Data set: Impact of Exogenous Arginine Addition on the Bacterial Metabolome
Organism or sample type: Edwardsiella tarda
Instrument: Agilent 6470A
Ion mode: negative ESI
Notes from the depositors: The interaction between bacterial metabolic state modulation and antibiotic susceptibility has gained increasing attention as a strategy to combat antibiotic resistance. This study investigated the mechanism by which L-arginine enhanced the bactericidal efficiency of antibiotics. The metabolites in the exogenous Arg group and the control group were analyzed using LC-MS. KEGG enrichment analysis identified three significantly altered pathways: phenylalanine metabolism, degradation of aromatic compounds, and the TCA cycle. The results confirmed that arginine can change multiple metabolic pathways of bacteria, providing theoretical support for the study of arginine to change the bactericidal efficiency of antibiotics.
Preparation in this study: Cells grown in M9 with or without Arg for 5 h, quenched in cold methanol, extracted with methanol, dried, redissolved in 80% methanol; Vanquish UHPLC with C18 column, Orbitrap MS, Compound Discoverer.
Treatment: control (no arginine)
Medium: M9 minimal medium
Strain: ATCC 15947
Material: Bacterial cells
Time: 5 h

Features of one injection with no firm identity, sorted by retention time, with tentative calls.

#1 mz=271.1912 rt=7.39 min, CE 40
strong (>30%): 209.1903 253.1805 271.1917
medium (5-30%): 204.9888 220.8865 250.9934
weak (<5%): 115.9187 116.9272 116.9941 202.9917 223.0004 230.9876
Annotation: A weak lead: FA 15:1;O2, C15H28O4, [M-H]-. Confidence 0.61.
Annotated peaks: m/z 209.1903 C14H25O- (CH2O3 lost); m/z 253.1805 C15H25O3- (H2O lost); m/z 271.1917 C15H27O4- precursor

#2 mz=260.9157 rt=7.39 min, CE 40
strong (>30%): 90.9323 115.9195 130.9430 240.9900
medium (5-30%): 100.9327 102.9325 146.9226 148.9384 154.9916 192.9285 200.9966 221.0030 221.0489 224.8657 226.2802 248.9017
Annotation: Reads as inorganic or metal-containing ion. Confidence 0.80. The spectrum may be mixed.

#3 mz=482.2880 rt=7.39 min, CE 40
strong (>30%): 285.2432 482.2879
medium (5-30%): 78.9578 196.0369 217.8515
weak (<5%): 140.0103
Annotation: Ion formula probably C22H45NO8P-. Class: Glycerophospholipids. Confidence 0.90.
Annotated peaks: m/z 78.9578 O3P-; m/z 140.0103 C2H7NO4P-; m/z 196.0369 C5H11NO5P-; m/z 285.2432 C17H33O3-; m/z 482.2879 C22H45NO8P- precursor

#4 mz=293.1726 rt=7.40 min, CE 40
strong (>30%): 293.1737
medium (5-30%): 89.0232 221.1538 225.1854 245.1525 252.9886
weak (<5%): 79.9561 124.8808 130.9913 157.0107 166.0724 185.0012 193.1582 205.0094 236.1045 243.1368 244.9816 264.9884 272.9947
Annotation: Composition C15H26NaO4-; not identified further. Another ion of the same compound would help confirm this.

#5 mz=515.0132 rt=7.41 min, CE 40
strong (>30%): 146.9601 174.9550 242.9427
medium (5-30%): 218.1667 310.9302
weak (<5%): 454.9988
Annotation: Reads as inorganic or metal-containing ion. Confidence 0.80. The spectrum may be mixed.

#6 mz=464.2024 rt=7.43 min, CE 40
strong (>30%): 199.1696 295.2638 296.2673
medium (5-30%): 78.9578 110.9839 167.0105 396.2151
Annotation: Composition C18H36NNaO9P-; not identified further. Another ion of the same compound would help confirm this. The spectrum may be mixed.

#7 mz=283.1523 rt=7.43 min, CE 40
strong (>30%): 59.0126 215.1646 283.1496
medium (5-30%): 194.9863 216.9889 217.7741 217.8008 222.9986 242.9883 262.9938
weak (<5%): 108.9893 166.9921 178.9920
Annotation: Tentatively 3-hydroxylauric acid, CCCCCCCCCC(O)CC(=O)O or a related isomer (C12H24O3, [M-H+HCOONa]-). Another ion of the same compound would help confirm this. Confidence 0.63.
Annotated peaks: m/z 59.0126 C2H3O2-; m/z 108.9893 C3H2NaO3-; m/z 215.1646 C12H23O3- (CHNaO2 lost); m/z 283.1496 C13H24NaO5- precursor

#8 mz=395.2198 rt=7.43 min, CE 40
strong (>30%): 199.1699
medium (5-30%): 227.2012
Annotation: Ion C18H36O7P-, likely [M-H]- of C18H37O7P; structure open. A better scan would help confirm this. Confidence 0.89.
Annotated peaks: m/z 199.1699 C12H23O2-; m/z 227.2012 C14H27O2-
Possible structures for C18H37O7P [M-H]- (probability): (2-methoxy-3-phosphonooxypropyl) tetradecanoate, CCCCCCCCCCCCCC(=O)OCC(COP(=O)(O)O)OC, p=0.07; CCCCCCCCCCCCCC(=O)OCC(O)COP(=O)(O)OC (in silico), p=0.04; something else, p=0.89
